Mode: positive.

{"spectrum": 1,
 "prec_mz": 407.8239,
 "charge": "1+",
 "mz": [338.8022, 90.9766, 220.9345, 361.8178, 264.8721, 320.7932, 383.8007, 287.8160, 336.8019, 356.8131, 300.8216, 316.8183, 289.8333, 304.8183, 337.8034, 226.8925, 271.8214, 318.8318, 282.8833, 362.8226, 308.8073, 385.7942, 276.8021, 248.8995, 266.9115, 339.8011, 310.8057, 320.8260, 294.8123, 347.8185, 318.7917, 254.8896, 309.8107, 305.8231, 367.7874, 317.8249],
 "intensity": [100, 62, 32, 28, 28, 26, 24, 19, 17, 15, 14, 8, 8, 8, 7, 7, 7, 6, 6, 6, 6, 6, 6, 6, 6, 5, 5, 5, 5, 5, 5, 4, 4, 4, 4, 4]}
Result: Reads as inorganic or metal-containing ion. (p = 0.80). RT = 12.5 min

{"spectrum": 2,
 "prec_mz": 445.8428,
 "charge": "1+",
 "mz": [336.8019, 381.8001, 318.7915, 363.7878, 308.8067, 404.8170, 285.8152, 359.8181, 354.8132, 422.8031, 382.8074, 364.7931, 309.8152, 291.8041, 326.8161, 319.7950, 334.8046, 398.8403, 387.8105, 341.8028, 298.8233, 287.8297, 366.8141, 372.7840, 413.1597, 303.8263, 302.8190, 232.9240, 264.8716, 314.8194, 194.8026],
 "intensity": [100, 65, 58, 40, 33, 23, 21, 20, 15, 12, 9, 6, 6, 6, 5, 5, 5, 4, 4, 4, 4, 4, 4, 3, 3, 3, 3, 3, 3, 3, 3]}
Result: Reads as inorganic or metal-containing ion. (p = 0.80). RT = 12.5 min

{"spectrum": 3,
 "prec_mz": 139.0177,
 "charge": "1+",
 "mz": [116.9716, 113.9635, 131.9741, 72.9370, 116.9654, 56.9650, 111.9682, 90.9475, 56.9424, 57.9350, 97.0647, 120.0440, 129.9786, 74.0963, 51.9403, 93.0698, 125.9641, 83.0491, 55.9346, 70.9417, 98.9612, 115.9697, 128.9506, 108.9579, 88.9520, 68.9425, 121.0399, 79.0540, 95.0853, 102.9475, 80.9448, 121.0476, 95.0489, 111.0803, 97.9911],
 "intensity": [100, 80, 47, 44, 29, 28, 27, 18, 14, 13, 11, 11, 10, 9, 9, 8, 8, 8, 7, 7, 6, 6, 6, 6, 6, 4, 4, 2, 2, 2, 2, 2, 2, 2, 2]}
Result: Reads as inorganic or metal-containing ion. (p = 0.80). RT = 12.5 min

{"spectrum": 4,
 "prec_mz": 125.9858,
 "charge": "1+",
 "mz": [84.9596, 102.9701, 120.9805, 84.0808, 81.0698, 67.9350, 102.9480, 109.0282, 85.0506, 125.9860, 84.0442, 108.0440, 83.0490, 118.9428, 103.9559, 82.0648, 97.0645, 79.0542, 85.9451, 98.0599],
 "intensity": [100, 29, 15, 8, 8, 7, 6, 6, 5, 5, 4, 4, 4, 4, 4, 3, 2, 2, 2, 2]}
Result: Probably not a sample metabolite as such: calcium adduct ion, CaC3H4NO2+. (p = 0.65). RT = 12.5 min

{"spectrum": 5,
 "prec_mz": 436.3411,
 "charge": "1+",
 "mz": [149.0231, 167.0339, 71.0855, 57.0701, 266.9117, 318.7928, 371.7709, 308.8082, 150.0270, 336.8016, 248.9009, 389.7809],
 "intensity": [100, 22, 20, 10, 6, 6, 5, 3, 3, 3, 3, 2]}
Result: Tentatively Diisononyl phthalate, CC(C)CCCCCCOC(=O)c1ccccc1C(=O)OCCCCCCC(C)C or a related isomer (C26H42O4, [M+NH4]+). Likely class: Benzene and substituted derivatives. A better scan would help confirm this. (p = 0.51). RT = 12.5 min.
Fragment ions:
- m/z 167.0339 C8H7O4+
- m/z 149.0231 C8H5O3+
- m/z 71.0855 C5H11+
- m/z 57.0701 C4H9+
Candidates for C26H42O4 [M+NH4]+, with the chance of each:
- Diisononyl phthalate, CC(C)CCCCCCOC(=O)c1ccccc1C(=O)OCCCCCCC(C)C 0.23
- Dinonyl phthalate, CCCCCCCCCOC(=O)c1ccccc1C(=O)OCCCCCCCCC 0.04
- not listed 0.73

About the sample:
Species: Alternaria
Mass spectrometer: Q Exactive
Sample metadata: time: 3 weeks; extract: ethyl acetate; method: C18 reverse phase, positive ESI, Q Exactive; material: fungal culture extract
Dataset: Chemical and Genetic Fungal Diversity
MassIVE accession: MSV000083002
